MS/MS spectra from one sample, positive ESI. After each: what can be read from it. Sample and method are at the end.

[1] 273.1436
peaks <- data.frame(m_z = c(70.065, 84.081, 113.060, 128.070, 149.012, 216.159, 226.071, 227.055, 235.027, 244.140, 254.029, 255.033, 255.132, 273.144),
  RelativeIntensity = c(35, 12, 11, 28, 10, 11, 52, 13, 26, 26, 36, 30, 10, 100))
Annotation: Ion formula C12H21N2O5+; adduct and structure open. A better scan would help confirm this. Retention time: 2.1 min.

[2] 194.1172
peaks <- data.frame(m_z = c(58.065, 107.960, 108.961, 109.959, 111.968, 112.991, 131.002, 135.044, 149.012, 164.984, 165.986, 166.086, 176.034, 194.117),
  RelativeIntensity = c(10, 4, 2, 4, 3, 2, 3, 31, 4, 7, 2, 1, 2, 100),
  ann = c("C3H8N+ (loss of C8H8O2)", NA, NA, NA, NA, NA, NA, "C8H7O2+ (loss of C3H9N)", NA, NA, NA, "C9H12NO2+ (loss of C2H4)", NA, "C11H16NO2+ precursor"))
Annotation: Ion formula probably C11H16NO2+. Estimated probability 0.64. Retention time: 2.1 min.
Chance of each structure for C11H16NO2 [M]+: 0.30 (4-carboxyphenyl)methyl-trimethylazanium, C[N+](C)(C)Cc1ccc(C(=O)O)cc1 | 0.20 (3-carboxyphenyl)methyl-trimethylazanium, C[N+](C)(C)Cc1cccc(C(=O)O)c1 | 0.50 something else

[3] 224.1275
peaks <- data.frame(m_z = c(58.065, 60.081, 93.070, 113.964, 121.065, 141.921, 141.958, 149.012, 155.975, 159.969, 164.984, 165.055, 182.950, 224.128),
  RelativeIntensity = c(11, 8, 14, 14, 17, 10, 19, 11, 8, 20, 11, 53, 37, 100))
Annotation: Ion formula probably C12H18NO3+. A better scan would help confirm this. Retention time: 2.1 min.

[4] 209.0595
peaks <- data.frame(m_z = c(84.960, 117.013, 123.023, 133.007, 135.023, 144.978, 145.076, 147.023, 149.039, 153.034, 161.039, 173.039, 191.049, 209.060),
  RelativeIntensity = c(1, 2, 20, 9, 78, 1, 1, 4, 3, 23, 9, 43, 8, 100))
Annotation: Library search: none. Formula candidates: C14H9O2+ (71% of fragment height). Precursor loses H2O to 191.049, 2 H2O to 173.039. Retention time: 2.1 min.

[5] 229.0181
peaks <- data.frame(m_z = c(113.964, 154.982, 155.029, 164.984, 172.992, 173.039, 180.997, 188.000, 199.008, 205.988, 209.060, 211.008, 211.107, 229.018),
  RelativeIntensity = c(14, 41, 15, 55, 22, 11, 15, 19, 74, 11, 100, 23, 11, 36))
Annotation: Probably not a sample metabolite as such: iron adduct ion, FeC5H17O4S+. A better scan would help confirm this. Estimated probability 0.87. Retention time: 2.1 min.

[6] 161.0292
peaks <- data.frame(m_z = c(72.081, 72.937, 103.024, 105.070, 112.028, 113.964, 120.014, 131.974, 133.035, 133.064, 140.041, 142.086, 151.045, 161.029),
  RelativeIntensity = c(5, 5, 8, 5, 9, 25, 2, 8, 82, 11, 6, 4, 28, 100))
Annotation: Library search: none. No confident formula. Precursor loses CO to 133.035. Retention time: 2.1 min.

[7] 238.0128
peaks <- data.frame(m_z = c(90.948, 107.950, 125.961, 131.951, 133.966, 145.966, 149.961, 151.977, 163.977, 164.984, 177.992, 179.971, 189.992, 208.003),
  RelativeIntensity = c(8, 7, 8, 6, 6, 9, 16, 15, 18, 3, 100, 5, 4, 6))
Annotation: Reads as inorganic or metal-containing ion. Estimated probability 0.80. Retention time: 2.0 min.

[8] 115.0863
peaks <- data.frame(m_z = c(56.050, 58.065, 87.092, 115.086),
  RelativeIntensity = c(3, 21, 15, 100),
  ann = c("C3H6N+ (loss of C2H5NO)", "C3H8N+ (loss of C2H3NO)", "C4H11N2+ (loss of CO)", "C5H11N2O+ precursor"))
Annotation: [M+H]+ of C5H10N2O; best candidate, uncertain: 1,3-Dimethyl-2-imidazolidinone, CN1CCN(C)C1=O. Estimated probability 0.68. Retention time: 2.1 min.
Chance of each structure for C5H10N2O [M+H]+: 0.68 1,3-Dimethyl-2-imidazolidinone, CN1CCN(C)C1=O | 0.07 1-methylpiperazin-2-one, CN1CCNCC1=O | 0.25 something else

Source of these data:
Organism or sample type: Equus quagga boehmi
Mass spectrometer: Q Exactive
Study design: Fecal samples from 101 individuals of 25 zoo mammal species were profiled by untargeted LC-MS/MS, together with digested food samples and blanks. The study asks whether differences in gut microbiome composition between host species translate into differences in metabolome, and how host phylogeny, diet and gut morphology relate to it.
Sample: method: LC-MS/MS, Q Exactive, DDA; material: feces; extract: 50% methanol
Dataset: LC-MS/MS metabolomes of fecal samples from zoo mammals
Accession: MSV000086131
